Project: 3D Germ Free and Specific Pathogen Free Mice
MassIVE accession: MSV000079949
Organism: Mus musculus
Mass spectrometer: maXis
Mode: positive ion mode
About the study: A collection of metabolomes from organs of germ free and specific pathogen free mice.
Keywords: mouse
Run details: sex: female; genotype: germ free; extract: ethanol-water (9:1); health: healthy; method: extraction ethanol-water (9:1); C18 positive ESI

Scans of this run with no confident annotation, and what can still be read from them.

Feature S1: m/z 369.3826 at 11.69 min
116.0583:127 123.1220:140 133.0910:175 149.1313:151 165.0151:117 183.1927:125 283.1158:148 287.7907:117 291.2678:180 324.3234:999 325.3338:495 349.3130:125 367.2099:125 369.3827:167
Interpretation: Ion formula probably C23H49N2O+.

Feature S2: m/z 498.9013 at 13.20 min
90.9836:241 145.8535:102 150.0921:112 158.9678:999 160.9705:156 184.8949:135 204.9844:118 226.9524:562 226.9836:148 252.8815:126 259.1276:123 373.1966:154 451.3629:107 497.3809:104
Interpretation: Likely inorganic or metal-containing ion.

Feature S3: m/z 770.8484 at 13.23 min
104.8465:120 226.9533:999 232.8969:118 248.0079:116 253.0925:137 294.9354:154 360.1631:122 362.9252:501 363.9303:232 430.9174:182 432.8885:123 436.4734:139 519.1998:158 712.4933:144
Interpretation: Likely salt cluster ion: C11H7O18F6Na10+. A better scan would help confirm this.
